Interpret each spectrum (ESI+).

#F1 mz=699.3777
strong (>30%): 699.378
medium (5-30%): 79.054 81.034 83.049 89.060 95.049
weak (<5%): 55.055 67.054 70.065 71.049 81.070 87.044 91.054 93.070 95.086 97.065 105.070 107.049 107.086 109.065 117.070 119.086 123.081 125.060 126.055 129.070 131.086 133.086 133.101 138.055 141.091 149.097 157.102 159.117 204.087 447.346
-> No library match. Formula: undetermined. Fragments with one fitting formula: 159.117 C12H15+, 157.102 C12H13+, 149.097 C10H13O+, 141.091 C8H13O2+, 138.055 C7H8NO2+, 131.086 C10H11+, 129.070 C10H9+, 126.055 C6H8NO2+, 125.060 C7H9O2+, 123.081 C8H11O+, 119.086 C9H11+, 117.070 C9H9+, 109.065 C7H9O+, 107.086 C8H11+, 107.049 C7H7O+, 105.070 C8H9+, 97.065 C6H9O+, 95.086 C7H11+, 95.049 C6H7O+, 93.070 C7H9+, 91.054 C7H7+, 89.060 C4H9O2+, 87.044 C4H7O2+, 83.049 C5H7O+, 81.070 C6H9+, 81.034 C5H5O+, 79.054 C6H7+, 71.049 C4H7O+, 70.065 C4H8N+, 67.054 C5H7+, 55.055 C4H7+. Eluted at 210 s.

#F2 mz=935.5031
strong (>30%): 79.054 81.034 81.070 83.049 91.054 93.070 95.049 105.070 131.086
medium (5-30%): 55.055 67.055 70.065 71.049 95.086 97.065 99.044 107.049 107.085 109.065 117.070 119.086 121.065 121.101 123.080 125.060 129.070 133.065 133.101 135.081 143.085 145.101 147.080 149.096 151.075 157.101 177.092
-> Best ion formula, uncertain: C42H72N8NaO14+. This ion alone may not settle the call. (p = 0.71). Eluted at 212 s.
Annotated peaks: 177.092 C11H13O2+; 157.101 C12H13+; 151.075 C9H11O2+; 149.096 C10H13O+; 147.080 C10H11O+; 145.101 C11H13+; 143.085 C11H11+; 135.081 C9H11O+; 133.065 C9H9O+; 131.086 C10H11+; 129.070 C10H9+; 125.060 C7H9O2+; 123.080 C8H11O+; 121.101 C9H13+; 121.065 C8H9O+; 119.086 C9H11+; 117.070 C9H9+; 109.065 C7H9O+; 107.085 C8H11+; 107.049 C7H7O+; 105.070 C8H9+; 99.044 C5H7O2+; 97.065 C6H9O+; 95.086 C7H11+; 95.049 C6H7O+; 93.070 C7H9+; 91.054 C7H7+; 83.049 C5H7O+; 81.070 C6H9+; 81.034 C5H5O+; 79.054 C6H7+; 71.049 C4H7O+; 70.065 C4H8N+; 67.055 C5H7+; 55.055 C4H7+

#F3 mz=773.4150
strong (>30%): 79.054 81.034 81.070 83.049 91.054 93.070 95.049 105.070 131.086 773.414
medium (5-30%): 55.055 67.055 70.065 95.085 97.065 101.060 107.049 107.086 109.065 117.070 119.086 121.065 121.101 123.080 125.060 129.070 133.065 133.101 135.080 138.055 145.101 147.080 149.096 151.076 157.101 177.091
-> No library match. Formula: undetermined. Fragments with one fitting formula: 157.101 C12H13+, 149.096 C10H13O+, 145.101 C11H13+, 135.080 C9H11O+, 131.086 C10H11+, 129.070 C10H9+, 125.060 C7H9O2+, 123.080 C8H11O+, 121.101 C9H13+, 121.065 C8H9O+, 119.086 C9H11+, 117.070 C9H9+, 109.065 C7H9O+, 107.086 C8H11+, 107.049 C7H7O+, 105.070 C8H9+, 101.060 C5H9O2+, 97.065 C6H9O+, 95.085 C7H11+, 95.049 C6H7O+, 93.070 C7H9+, 91.054 C7H7+, 83.049 C5H7O+, 81.070 C6H9+, 81.034 C5H5O+, 79.054 C6H7+, 70.065 C4H8N+, 67.055 C5H7+, 55.055 C4H7+. Eluted at 212 s.

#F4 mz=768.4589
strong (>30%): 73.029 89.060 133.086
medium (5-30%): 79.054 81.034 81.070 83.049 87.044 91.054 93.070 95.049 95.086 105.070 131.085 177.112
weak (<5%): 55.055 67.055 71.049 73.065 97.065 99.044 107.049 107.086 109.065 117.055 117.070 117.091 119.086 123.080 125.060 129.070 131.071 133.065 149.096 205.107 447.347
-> Likely formula C33H66O18 ([M+NH4]+, ion C33H70NO18+). This scan alone may not settle the call. (p = 0.71). Eluted at 212 s.
Structure candidates for C33H66O18 [M+NH4]+, most likely first: O=C(O)CCOCCOCCOCCOCCOCCOCCOCCOCCOCCOCCOCCOCCOCCOCCOCCO, p=0.15; COC(=O)COCCOCCOCCOCCOCCOCCOCCOCCOCCOCCOCCOCCOCCOCCOCCO, p=0.08; O=COCCOCCOCCOCCOCCOCCOCCOCCOCCOCCOCCOCCOCCOCCOCCOCCO (in silico), p=0.06; none of these, p=0.71
Annotated peaks: 205.107 C9H17O5+; 177.112 C8H17O4+; 131.085 C10H11+; 117.070 C9H9+; 107.049 C7H7O+; 105.070 C8H9+; 97.065 C6H9O+; 95.086 C7H11+; 95.049 C6H7O+; 93.070 C7H9+; 91.054 C7H7+; 89.060 C4H9O2+; 87.044 C4H7O2+; 83.049 C5H7O+; 81.070 C6H9+; 81.034 C5H5O+; 79.054 C6H7+; 73.029 C3H5O2+; 55.055 C4H7+

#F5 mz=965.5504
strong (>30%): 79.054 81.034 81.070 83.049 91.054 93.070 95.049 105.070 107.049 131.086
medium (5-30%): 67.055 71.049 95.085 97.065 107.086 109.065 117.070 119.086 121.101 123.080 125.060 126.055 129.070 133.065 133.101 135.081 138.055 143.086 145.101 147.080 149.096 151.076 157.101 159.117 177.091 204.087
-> Likely formula C22H42O11 ([2M+H]+, ion C44H85O22+). This ion alone may not settle the call. (p = 0.79). Eluted at 213 s.
Annotated peaks: 177.091 C11H13O2+; 159.117 C12H15+; 157.101 C12H13+; 151.076 C9H11O2+; 149.096 C10H13O+; 147.080 C10H11O+; 145.101 C11H13+; 143.086 C11H11+; 135.081 C9H11O+; 133.065 C9H9O+; 131.086 C10H11+; 129.070 C10H9+; 125.060 C7H9O2+; 123.080 C8H11O+; 121.101 C9H13+; 119.086 C9H11+; 117.070 C9H9+; 109.065 C7H9O+; 107.086 C8H11+; 107.049 C7H7O+; 105.070 C8H9+; 97.065 C6H9O+; 95.085 C7H11+; 95.049 C6H7O+; 93.070 C7H9+; 91.054 C7H7+; 83.049 C5H7O+; 81.070 C6H9+; 81.034 C5H5O+; 79.054 C6H7+; 71.049 C4H7O+; 67.055 C5H7+

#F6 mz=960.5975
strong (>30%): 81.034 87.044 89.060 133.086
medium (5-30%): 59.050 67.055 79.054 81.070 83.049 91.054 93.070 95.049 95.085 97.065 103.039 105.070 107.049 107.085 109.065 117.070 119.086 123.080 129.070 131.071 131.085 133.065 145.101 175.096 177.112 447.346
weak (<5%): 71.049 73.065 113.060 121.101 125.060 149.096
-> Tentatively OCCOCCOCCOCCOCCOCCOCCOCCOCCOCCOCCOCCOCCOCCOCCOCCOCCOCCOCCOCCOCCO (C42H86O22, [M+NH4]+). This scan alone may not settle the call. (p = 0.66). Eluted at 214 s.
Structure candidates for C42H86O22 [M+NH4]+, most likely first: OCCOCCOCCOCCOCCOCCOCCOCCOCCOCCOCCOCCOCCOCCOCCOCCOCCOCCOCCOCCOCCO, p=0.66; none of these, p=0.34
Annotated peaks: 447.346 C28H47O4+; 177.112 C8H17O4+; 175.096 C8H15O4+; 149.096 C10H13O+; 145.101 C11H13+; 133.065 C9H9O+; 131.085 C10H11+; 131.071 C6H11O3+; 129.070 C10H9+; 125.060 C7H9O2+; 123.080 C8H11O+; 121.101 C9H13+; 119.086 C9H11+; 117.070 C9H9+; 113.060 C6H9O2+; 109.065 C7H9O+; 107.085 C8H11+; 107.049 C7H7O+; 105.070 C8H9+; 103.039 C4H7O3+; 97.065 C6H9O+; 95.085 C7H11+; 95.049 C6H7O+; 93.070 C7H9+; 91.054 C7H7+; 89.060 C4H9O2+; 87.044 C4H7O2+; 83.049 C5H7O+; 81.070 C6H9+; 81.034 C5H5O+; 79.054 C6H7+; 73.065 C4H9O+; 71.049 C4H7O+; 67.055 C5H7+; 59.050 C3H7O+

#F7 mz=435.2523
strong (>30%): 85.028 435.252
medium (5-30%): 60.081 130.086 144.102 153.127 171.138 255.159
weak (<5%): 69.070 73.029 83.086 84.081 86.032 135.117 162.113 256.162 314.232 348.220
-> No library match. Formula candidates: C20H39N2O6S+ 0.66. If right, neutral C20H38N2O6S, [M+H]+. Under C20H39N2O6S+: main product ions: 255.159 C14H23O4+, 171.138 C10H19O2+, 153.127 C10H17O+, 144.102 C7H14NO2+, 130.086 C6H12NO2+, 85.028 C4H5O2+, 60.081 C3H10N+. Eluted at 214 s.

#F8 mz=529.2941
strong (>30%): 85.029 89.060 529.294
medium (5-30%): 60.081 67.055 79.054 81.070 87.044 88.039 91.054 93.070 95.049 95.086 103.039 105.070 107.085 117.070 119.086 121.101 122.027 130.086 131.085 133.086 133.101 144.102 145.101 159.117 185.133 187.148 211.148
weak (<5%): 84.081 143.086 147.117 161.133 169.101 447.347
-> Best ion formula, uncertain: C26H45N2O7S+. This ion alone may not settle the call. (p = 0.62). Eluted at 216 s.
Annotated peaks: 529.294 C26H45N2O7S+ precursor; 211.148 C16H19+; 187.148 C14H19+; 185.133 C14H17+; 169.101 C13H13+; 161.133 C12H17+; 159.117 C12H15+; 147.117 C11H15+; 145.101 C11H13+; 144.102 C7H14NO2+; 143.086 C11H11+; 131.085 C10H11+; 130.086 C6H12NO2+; 122.027 C3H8NO2S+; 121.101 C9H13+; 119.086 C9H11+; 117.070 C9H9+; 107.085 C8H11+; 105.070 C8H9+; 103.039 C4H7O3+; 95.086 C7H11+; 95.049 C6H7O+; 93.070 C7H9+; 91.054 C7H7+; 88.039 C3H6NO2+; 87.044 C4H7O2+; 85.029 C4H5O2+; 84.081 C5H10N+; 81.070 C6H9+; 79.054 C6H7+; 67.055 C5H7+; 60.081 C3H10N+

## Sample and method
Sample origin: Homo sapiens
Instrument: Q Exactive
Study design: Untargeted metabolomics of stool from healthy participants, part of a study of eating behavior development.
Method: C18 RP-UHPLC, Q Exactive, positive mode
Material: stool
Extract: ethanol-water (9:1)
Clinical group: healthy
Study: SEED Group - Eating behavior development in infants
